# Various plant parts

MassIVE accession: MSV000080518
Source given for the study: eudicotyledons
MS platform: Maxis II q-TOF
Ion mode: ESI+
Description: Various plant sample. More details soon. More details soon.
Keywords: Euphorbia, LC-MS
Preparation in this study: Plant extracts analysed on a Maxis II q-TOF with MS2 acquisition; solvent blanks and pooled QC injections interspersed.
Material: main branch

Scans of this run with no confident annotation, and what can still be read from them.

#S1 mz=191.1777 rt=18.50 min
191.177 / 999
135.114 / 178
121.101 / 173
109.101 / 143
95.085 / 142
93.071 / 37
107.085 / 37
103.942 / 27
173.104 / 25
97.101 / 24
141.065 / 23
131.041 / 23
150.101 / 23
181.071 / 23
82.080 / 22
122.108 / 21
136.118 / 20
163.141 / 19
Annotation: Composition C14H23+; not identified further. This scan alone may not settle the call.
Peak assignments: 93.071 = C7H9+ (C7H14 lost); 95.085 = C7H11+ (C7H12 lost); 97.101 = C7H13+ (C7H10 lost); 107.085 = C8H11+ (C6H12 lost); 109.101 = C8H13+ (C6H10 lost); 121.101 = C9H13+ (C5H10 lost); 191.177 = C14H23+ precursor

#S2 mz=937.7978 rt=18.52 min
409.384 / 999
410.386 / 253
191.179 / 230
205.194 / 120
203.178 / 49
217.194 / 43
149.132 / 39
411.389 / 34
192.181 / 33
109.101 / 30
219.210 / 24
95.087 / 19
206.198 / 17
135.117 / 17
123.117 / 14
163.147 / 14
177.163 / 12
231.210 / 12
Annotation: Tentative composition C64H105O4+.
Peak assignments: 191.179 = C14H23+; 203.178 = C15H23+; 205.194 = C15H25+; 217.194 = C16H25+; 409.384 = C30H49+
Possible structures for C32H52O2 [2M+H]+ (probability): CC(=O)OC1CCC2(C)C(CCC3(C)C2CC=C2C4C(C)C(C)CCC4(C)CCC23C)C1(C)C, p=9%; beta-amyrin acetate, CC(=O)OC1CCC2(C)C(CCC3(C)C2CC=C2C4CC(C)(C)CCC4(C)CCC23C)C1(C)C, p=6%; not listed, p=85%

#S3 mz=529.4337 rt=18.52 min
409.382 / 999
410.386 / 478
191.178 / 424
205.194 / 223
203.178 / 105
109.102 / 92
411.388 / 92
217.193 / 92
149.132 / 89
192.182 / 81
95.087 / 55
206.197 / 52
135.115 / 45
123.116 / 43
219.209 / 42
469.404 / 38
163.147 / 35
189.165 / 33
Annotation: Fragments with one fitting formula: 109.102 C8H13+, 95.087 C7H11+. Tentative formulas, best first: C33H57N2O3+ 0.20.

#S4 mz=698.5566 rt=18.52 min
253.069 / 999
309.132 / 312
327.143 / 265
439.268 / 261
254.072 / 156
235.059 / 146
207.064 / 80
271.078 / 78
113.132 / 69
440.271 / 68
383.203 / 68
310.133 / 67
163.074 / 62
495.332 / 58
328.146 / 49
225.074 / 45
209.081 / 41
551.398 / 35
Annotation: Ion C40H76NO8+, likely [M+NH4]+ of C40H72O8; structure open.
Peak assignments: 113.132 = C8H17+; 163.074 = C10H11O2+; 207.064 = C11H11O4+; 209.081 = C11H13O4+; 225.074 = C11H13O5+; 235.059 = C12H11O5+; 253.069 = C12H13O6+; 309.132 = C16H21O6+; 327.143 = C16H23O7+

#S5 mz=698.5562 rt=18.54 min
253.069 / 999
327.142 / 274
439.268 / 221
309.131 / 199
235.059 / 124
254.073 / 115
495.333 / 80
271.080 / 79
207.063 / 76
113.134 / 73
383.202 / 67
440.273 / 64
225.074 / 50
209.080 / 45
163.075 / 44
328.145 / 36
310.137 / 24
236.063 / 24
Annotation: Ion C40H76NO8+, likely [M+NH4]+ of C40H72O8; structure open.
Peak assignments: 113.134 = C8H17+; 163.075 = C10H11O2+; 207.063 = C11H11O4+; 209.080 = C11H13O4+; 225.074 = C11H13O5+; 235.059 = C12H11O5+; 253.069 = C12H13O6+; 271.080 = C12H15O7+; 309.131 = C16H21O6+; 327.142 = C16H23O7+

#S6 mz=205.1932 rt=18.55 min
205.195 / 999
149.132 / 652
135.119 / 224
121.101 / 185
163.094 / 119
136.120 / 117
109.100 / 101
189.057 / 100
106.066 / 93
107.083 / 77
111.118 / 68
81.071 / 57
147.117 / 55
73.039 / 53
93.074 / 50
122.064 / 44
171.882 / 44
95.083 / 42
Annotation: Tentative composition C15H25+.
Peak assignments: 81.071 = C6H9+; 107.083 = C8H11+ (C7H14 lost); 109.100 = C8H13+ (C7H12 lost); 111.118 = C8H15+ (C7H10 lost); 121.101 = C9H13+ (C6H12 lost); 147.117 = C11H15+ (C4H10 lost); 149.132 = C11H17+ (C4H8 lost); 205.195 = C15H25+ precursor

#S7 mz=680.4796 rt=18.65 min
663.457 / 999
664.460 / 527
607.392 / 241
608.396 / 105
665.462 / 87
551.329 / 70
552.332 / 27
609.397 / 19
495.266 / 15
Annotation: Tentatively Tris(2,4-di-tert-butylphenyl)phosphate, CC(C)(C)c1ccc(OP(=O)(Oc2ccc(C(C)(C)C)cc2C(C)(C)C)Oc2ccc(C(C)(C)C)cc2C(C)(C)C)c(C(C)(C)C)c1 (C42H63O4P, [M+NH4]+). Another ion of the same compound would help confirm this.
Peak assignments: 551.329 = C34H48O4P+; 607.392 = C38H56O4P+ (C4H11N lost); 663.457 = C42H64O4P+ (NH3 lost)

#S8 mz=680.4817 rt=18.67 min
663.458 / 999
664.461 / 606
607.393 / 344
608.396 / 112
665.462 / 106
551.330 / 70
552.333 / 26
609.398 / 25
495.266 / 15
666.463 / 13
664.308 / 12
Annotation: Tentatively Tris(2,4-di-tert-butylphenyl)phosphate, CC(C)(C)c1ccc(OP(=O)(Oc2ccc(C(C)(C)C)cc2C(C)(C)C)Oc2ccc(C(C)(C)C)cc2C(C)(C)C)c(C(C)(C)C)c1 (C42H63O4P, [M+NH4]+).
Peak assignments: 551.330 = C34H48O4P+; 607.393 = C38H56O4P+ (C4H11N lost); 663.458 = C42H64O4P+ (NH3 lost)
Possible structures for C42H63O4P [M+NH4]+ (probability): Tris(2,4-di-tert-butylphenyl)phosphate, CC(C)(C)c1ccc(OP(=O)(Oc2ccc(C(C)(C)C)cc2C(C)(C)C)Oc2ccc(C(C)(C)C)cc2C(C)(C)C)c(C(C)(C)C)c1, p=67%; not listed, p=33%

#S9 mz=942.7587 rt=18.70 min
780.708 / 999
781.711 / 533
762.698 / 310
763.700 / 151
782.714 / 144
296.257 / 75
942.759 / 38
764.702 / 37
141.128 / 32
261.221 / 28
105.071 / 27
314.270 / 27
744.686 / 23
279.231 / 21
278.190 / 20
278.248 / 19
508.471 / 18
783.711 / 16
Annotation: Losses from the precursor: C6H10O5 to 780.708, C6H12O6 to 762.698.

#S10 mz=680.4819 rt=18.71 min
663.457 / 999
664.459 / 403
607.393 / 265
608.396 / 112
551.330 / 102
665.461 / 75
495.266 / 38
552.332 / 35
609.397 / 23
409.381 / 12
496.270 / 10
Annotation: Tentatively Tris(2,4-di-tert-butylphenyl)phosphate, CC(C)(C)c1ccc(OP(=O)(Oc2ccc(C(C)(C)C)cc2C(C)(C)C)Oc2ccc(C(C)(C)C)cc2C(C)(C)C)c(C(C)(C)C)c1 (C42H63O4P, [M+NH4]+).
Peak assignments: 551.330 = C34H48O4P+; 607.393 = C38H56O4P+ (C4H11N lost); 663.457 = C42H64O4P+ (NH3 lost)
Possible structures for C42H63O4P [M+NH4]+ (probability): Tris(2,4-di-tert-butylphenyl)phosphate, CC(C)(C)c1ccc(OP(=O)(Oc2ccc(C(C)(C)C)cc2C(C)(C)C)Oc2ccc(C(C)(C)C)cc2C(C)(C)C)c(C(C)(C)C)c1, p=67%; not listed, p=33%

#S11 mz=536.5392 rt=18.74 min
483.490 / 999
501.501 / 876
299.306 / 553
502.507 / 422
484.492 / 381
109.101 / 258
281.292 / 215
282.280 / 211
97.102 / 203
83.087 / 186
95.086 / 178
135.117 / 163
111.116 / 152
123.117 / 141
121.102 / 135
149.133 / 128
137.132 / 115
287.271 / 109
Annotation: Losses from the precursor: H2O + NH3 to 501.501. Fragments with one fitting formula: 149.133 C11H17+, 123.117 C9H15+, 121.102 C9H13+, 111.116 C8H15+, 97.102 C7H13+, 95.086 C7H11+, 83.087 C6H11+.

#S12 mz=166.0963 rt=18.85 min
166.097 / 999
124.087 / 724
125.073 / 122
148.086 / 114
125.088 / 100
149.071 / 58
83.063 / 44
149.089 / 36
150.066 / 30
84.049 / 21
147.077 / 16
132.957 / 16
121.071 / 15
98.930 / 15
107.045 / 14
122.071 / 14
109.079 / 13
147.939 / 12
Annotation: Ion C8H12N3O+, likely [M+H]+ of C8H11N3O; structure open. This scan alone may not settle the call.
Peak assignments: 124.087 = C6H10N3+ (C2H2O lost); 148.086 = C8H10N3+ (H2O lost); 149.071 = C8H9N2O+ (NH3 lost); 150.066 = C7H8N3O+ (CH4 lost); 166.097 = C8H12N3O+ precursor
Possible structures for C8H11N3O [M+H]+ (probability): N-(2,5-dimethylpyrimidin-4-yl)acetamide, CC(=O)Nc1nc(C)ncc1C (in silico), p=7%; CC(=O)Nc1cnc(C)nc1C (in silico), p=3%; CC(=O)Nc1nc(C)cnc1C (in silico), p=3%; not listed, p=87%

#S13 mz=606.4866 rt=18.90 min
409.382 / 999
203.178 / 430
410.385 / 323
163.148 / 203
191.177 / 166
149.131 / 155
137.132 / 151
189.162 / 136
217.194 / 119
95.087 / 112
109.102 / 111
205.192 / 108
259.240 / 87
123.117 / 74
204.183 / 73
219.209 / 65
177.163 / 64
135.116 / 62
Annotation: Ion C40H64NO3+, likely [M+NH4]+ of C40H60O3; structure open. Likely class: Prenol lipids.
Peak assignments: 95.087 = C7H11+; 109.102 = C8H13+; 123.117 = C9H15+; 135.116 = C10H15+; 137.132 = C10H17+; 149.131 = C11H17+; 163.148 = C12H19+; 177.163 = C13H21+; 189.162 = C14H21+; 191.177 = C14H23+; 203.178 = C15H23+; 205.192 = C15H25+; 217.194 = C16H25+; 219.209 = C16H27+; 259.240 = C19H31+; 409.382 = C30H49+

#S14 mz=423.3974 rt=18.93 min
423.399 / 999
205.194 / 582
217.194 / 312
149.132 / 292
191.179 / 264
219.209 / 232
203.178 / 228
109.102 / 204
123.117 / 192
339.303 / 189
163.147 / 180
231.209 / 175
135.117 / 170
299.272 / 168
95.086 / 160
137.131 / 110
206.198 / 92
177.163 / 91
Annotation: Tentative composition C31H51+.
Peak assignments: 95.086 = C7H11+; 109.102 = C8H13+; 123.117 = C9H15+; 135.117 = C10H15+; 137.131 = C10H17+; 149.132 = C11H17+; 163.147 = C12H19+; 177.163 = C13H21+; 191.179 = C14H23+; 203.178 = C15H23+; 205.194 = C15H25+; 217.194 = C16H25+; 219.209 = C16H27+; 231.209 = C17H27+; 299.272 = C22H35+; 339.303 = C25H39+ (C6H12 lost); 423.399 = C31H51+ precursor

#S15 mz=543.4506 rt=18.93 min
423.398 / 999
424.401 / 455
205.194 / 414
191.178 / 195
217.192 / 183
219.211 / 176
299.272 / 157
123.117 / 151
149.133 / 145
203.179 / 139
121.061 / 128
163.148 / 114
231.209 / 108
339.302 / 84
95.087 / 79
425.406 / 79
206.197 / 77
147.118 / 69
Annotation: Fragments with one fitting formula: 163.148 C12H19+, 149.133 C11H17+. Tentative formulas, best first: C34H59N2O3+ 0.26.

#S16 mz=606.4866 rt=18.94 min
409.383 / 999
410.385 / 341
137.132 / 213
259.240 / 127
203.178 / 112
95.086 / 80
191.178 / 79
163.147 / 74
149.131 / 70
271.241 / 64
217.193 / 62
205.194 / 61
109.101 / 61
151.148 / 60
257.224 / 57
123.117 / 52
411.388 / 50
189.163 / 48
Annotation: Ion C40H64NO3+, likely [M+NH4]+ of C40H60O3; structure open. Likely class: Prenol lipids.
Peak assignments: 95.086 = C7H11+; 109.101 = C8H13+; 123.117 = C9H15+; 137.132 = C10H17+; 149.131 = C11H17+; 151.148 = C11H19+; 163.147 = C12H19+; 189.163 = C14H21+; 191.178 = C14H23+; 203.178 = C15H23+; 205.194 = C15H25+; 217.193 = C16H25+; 257.224 = C19H29+; 259.240 = C19H31+; 271.241 = C20H31+; 409.383 = C30H49+

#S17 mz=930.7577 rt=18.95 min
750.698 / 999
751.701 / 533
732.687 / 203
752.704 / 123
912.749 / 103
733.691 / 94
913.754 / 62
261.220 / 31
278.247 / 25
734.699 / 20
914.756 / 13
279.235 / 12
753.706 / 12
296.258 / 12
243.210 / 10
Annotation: Losses from the precursor: H2O to 912.749, C6H12O6 to 750.698.

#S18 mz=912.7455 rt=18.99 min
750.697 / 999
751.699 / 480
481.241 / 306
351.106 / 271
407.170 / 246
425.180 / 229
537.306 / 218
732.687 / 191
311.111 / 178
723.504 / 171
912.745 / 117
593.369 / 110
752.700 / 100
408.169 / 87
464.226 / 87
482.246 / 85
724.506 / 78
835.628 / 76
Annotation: Losses from the precursor: C6H10O5 to 750.697, C6H12O6 to 732.687.

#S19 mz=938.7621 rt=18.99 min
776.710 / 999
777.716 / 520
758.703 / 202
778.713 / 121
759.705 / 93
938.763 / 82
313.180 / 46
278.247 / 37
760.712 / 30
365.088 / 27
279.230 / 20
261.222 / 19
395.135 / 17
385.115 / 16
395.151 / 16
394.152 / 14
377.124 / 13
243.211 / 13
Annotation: Losses from the precursor: C6H10O5 to 776.710, C6H12O6 to 758.703.

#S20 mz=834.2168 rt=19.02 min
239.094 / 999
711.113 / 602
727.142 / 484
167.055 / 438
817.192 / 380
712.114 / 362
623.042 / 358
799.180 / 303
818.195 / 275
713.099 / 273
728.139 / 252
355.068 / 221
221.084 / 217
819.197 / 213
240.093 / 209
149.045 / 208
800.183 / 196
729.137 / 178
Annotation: Losses from the precursor: NH3 to 817.192, H2O + NH3 to 799.180.

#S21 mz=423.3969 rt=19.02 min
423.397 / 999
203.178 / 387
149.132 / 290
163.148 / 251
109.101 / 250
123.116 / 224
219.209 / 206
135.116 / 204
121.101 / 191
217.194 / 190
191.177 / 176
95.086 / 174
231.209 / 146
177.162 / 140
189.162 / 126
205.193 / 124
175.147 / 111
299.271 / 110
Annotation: Tentative composition C31H51+.
Peak assignments: 95.086 = C7H11+; 109.101 = C8H13+; 121.101 = C9H13+; 123.116 = C9H15+; 135.116 = C10H15+; 149.132 = C11H17+; 163.148 = C12H19+; 175.147 = C13H19+; 177.162 = C13H21+; 189.162 = C14H21+; 191.177 = C14H23+; 203.178 = C15H23+; 205.193 = C15H25+; 217.194 = C16H25+; 219.209 = C16H27+; 231.209 = C17H27+; 299.271 = C22H35+; 423.397 = C31H51+ precursor

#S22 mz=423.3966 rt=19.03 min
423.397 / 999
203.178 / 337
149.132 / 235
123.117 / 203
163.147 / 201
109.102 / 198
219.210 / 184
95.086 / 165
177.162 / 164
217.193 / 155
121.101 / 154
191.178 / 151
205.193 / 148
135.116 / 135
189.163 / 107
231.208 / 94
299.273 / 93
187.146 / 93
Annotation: Tentative composition C31H51+.
Peak assignments: 95.086 = C7H11+; 109.102 = C8H13+; 121.101 = C9H13+; 123.117 = C9H15+; 135.116 = C10H15+; 149.132 = C11H17+; 163.147 = C12H19+; 177.162 = C13H21+; 187.146 = C14H19+; 189.163 = C14H21+; 191.178 = C14H23+; 203.178 = C15H23+; 205.193 = C15H25+; 217.193 = C16H25+; 219.210 = C16H27+; 231.208 = C17H27+; 299.273 = C22H35+; 423.397 = C31H51+ precursor

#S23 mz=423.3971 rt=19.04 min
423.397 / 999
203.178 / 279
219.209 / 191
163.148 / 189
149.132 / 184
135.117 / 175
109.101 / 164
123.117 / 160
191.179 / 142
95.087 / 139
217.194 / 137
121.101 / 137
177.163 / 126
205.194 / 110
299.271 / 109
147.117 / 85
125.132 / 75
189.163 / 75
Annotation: Tentative composition C31H51+.
Peak assignments: 95.087 = C7H11+; 109.101 = C8H13+; 121.101 = C9H13+; 123.117 = C9H15+; 125.132 = C9H17+; 135.117 = C10H15+; 147.117 = C11H15+; 149.132 = C11H17+; 163.148 = C12H19+; 177.163 = C13H21+; 189.163 = C14H21+; 191.179 = C14H23+; 203.178 = C15H23+; 205.194 = C15H25+; 217.194 = C16H25+; 219.209 = C16H27+; 299.271 = C22H35+; 423.397 = C31H51+ precursor

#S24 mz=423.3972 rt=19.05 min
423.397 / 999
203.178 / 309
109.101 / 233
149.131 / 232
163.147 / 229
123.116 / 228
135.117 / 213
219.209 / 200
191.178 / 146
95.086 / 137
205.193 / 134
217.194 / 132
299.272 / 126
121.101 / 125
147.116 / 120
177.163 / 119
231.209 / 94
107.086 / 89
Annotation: Tentative composition C31H51+.
Peak assignments: 95.086 = C7H11+; 107.086 = C8H11+; 109.101 = C8H13+; 121.101 = C9H13+; 123.116 = C9H15+; 135.117 = C10H15+; 147.116 = C11H15+; 149.131 = C11H17+; 163.147 = C12H19+; 177.163 = C13H21+; 191.178 = C14H23+; 203.178 = C15H23+; 205.193 = C15H25+; 217.194 = C16H25+; 219.209 = C16H27+; 231.209 = C17H27+; 299.272 = C22H35+; 423.397 = C31H51+ precursor

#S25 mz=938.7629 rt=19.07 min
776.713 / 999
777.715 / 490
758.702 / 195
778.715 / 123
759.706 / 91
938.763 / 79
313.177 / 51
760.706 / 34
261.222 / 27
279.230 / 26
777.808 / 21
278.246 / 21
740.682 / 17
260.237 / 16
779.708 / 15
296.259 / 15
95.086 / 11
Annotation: Losses from the precursor: C6H10O5 to 776.713, C6H12O6 to 758.702.
